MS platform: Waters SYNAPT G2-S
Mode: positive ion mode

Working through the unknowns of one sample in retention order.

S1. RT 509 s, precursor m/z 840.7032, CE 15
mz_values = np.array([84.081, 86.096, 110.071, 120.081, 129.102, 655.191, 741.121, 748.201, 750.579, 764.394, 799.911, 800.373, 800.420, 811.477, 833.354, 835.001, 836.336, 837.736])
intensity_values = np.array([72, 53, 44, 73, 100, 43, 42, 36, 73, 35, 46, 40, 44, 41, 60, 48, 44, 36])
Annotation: No formula scored well. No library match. The spectrum may be mixed.

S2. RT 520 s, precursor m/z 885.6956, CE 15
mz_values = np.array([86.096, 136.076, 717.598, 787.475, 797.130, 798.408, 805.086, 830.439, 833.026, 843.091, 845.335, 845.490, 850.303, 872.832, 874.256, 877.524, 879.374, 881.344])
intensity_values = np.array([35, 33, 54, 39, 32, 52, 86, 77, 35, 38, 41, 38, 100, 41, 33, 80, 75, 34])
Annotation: No formula scored well. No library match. The spectrum may be mixed.

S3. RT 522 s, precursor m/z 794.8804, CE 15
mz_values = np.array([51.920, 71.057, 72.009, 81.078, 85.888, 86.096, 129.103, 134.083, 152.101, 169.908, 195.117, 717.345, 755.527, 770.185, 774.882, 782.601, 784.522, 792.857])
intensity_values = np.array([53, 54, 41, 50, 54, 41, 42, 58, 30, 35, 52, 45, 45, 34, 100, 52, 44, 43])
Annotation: No formula scored well. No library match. The spectrum may be mixed.

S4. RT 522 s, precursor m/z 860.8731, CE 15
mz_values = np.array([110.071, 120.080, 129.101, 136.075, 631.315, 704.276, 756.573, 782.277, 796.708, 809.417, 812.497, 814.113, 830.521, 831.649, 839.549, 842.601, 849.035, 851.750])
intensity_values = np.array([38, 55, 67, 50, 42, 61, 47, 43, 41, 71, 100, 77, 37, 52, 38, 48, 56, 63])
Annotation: No formula scored well. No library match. The spectrum may be mixed.

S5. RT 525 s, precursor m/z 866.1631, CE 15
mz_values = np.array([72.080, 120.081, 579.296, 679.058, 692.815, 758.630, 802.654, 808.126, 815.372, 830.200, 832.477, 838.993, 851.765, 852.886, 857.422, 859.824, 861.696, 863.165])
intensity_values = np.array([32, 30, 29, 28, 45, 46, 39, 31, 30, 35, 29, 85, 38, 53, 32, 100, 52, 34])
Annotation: No formula scored well. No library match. The spectrum may be mixed.

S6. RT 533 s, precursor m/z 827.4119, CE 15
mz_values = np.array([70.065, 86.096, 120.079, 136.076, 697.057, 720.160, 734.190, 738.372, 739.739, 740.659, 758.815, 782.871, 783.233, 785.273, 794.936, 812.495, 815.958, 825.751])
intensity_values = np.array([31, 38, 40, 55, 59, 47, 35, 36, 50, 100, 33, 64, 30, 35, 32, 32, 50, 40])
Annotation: No formula scored well. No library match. The spectrum may be mixed.

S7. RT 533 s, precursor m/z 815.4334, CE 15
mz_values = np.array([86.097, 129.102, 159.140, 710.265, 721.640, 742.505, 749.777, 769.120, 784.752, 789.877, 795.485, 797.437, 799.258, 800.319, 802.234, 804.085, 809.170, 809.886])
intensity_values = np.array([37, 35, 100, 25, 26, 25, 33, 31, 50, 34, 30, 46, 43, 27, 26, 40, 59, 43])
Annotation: No formula scored well. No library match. The spectrum may be mixed.

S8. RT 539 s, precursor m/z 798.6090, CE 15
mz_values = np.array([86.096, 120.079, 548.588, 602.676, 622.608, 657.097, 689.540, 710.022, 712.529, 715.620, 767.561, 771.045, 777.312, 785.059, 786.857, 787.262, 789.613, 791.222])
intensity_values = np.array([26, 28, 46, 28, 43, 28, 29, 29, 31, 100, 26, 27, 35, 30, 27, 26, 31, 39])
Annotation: No formula scored well. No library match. The spectrum may be mixed.

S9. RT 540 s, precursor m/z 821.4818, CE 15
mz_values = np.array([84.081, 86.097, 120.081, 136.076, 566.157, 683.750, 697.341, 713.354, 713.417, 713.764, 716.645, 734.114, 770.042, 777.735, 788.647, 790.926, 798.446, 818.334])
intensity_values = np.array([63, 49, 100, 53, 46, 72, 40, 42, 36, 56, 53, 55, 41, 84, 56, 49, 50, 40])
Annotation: No formula scored well. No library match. The spectrum may be mixed.

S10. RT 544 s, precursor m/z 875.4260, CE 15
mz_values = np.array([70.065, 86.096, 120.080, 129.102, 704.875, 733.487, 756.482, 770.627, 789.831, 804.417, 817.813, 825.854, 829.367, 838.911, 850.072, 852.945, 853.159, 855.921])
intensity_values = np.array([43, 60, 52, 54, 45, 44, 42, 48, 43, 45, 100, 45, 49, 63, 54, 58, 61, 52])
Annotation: No formula scored well. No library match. The spectrum may be mixed.

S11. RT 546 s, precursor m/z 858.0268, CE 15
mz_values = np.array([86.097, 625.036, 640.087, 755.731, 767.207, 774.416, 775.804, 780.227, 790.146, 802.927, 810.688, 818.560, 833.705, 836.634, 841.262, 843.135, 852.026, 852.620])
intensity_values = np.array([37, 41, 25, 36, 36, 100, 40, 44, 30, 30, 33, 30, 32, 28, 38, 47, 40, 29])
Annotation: No formula scored well. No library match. The spectrum may be mixed.

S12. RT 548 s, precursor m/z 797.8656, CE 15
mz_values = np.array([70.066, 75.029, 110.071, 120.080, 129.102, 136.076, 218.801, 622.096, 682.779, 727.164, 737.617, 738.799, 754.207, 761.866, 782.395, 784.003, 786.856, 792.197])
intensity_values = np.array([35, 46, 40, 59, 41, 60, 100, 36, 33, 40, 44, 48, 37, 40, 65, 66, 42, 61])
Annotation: No formula scored well. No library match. The spectrum may be mixed.

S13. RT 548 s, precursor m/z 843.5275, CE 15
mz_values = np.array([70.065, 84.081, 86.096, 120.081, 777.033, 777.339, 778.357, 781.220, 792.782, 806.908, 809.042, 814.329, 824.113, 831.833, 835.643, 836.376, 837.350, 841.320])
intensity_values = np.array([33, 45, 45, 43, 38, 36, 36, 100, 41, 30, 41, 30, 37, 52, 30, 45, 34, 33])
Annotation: No formula scored well. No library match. The spectrum may be mixed.

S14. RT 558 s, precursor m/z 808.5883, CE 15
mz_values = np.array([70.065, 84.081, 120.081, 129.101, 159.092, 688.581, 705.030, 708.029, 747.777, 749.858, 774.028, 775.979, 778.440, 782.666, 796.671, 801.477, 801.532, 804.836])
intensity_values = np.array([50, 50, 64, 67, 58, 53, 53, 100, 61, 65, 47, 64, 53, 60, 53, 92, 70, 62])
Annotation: No formula scored well. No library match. The spectrum may be mixed.

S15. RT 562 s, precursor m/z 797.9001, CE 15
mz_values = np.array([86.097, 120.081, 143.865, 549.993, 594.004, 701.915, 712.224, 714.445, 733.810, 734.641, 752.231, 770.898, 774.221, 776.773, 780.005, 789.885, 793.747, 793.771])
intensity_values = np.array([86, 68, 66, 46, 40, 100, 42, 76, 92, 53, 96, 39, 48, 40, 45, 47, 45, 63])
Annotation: No formula scored well. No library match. The spectrum may be mixed.

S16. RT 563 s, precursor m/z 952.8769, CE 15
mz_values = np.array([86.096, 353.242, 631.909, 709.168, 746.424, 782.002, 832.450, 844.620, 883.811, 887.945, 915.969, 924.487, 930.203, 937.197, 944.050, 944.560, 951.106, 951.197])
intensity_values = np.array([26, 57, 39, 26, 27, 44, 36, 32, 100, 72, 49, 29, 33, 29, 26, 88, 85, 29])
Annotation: No formula scored well. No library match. The spectrum may be mixed.

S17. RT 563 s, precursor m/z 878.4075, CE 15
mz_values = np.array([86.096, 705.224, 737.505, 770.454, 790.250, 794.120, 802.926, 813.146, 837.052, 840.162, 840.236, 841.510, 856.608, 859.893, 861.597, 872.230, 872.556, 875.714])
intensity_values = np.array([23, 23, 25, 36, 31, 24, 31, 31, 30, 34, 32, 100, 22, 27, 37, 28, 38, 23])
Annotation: No formula scored well. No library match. The spectrum may be mixed.

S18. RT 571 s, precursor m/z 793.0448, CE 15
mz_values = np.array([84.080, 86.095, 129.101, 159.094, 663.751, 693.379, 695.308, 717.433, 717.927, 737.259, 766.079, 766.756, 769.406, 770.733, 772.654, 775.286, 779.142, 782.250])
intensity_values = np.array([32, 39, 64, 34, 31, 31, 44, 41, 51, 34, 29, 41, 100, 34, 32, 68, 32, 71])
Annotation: No formula scored well. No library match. The spectrum may be mixed.

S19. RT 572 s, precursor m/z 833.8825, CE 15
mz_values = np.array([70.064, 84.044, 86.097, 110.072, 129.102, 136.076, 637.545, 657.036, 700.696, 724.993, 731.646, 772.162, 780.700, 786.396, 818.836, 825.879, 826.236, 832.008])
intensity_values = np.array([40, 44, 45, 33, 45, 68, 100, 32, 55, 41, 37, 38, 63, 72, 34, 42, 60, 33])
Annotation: No formula scored well. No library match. The spectrum may be mixed.

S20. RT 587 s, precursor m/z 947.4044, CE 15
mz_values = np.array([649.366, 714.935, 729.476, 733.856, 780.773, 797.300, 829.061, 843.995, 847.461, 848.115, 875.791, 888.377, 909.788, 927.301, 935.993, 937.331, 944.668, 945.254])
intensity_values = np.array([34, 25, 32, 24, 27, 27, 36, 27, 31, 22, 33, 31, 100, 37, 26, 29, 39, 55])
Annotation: No formula scored well. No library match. The spectrum may be mixed.

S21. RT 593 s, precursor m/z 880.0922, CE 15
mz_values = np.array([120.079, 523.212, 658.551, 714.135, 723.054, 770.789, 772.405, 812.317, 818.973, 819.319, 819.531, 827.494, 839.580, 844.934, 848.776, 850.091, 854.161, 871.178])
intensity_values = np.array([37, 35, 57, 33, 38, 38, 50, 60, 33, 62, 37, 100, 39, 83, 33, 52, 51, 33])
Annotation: No formula scored well. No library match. The spectrum may be mixed.

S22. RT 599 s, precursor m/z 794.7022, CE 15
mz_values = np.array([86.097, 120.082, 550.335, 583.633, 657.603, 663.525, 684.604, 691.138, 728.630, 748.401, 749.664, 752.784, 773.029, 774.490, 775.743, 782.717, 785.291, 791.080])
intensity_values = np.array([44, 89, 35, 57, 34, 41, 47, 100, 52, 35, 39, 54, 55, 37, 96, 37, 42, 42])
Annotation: No formula scored well. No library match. The spectrum may be mixed.

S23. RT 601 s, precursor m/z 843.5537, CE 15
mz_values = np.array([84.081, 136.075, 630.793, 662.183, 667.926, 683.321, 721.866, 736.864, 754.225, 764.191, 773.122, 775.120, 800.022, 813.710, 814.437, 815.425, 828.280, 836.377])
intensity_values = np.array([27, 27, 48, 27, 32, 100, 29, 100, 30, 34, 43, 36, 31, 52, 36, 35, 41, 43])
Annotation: No formula scored well. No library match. The spectrum may be mixed.

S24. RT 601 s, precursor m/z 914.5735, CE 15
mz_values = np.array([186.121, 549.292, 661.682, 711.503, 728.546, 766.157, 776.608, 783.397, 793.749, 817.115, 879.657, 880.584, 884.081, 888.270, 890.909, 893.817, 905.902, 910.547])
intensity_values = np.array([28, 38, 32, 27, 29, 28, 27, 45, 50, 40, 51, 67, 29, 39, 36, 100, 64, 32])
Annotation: Neutral losses: H2S to 880.584. No formula scored well. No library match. The spectrum may be mixed.

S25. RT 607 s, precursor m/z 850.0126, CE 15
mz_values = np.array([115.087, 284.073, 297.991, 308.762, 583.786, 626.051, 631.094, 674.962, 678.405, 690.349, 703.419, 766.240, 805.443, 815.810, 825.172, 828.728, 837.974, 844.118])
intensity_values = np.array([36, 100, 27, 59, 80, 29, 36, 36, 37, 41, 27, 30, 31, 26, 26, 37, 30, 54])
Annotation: No formula scored well. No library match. The spectrum may be mixed.
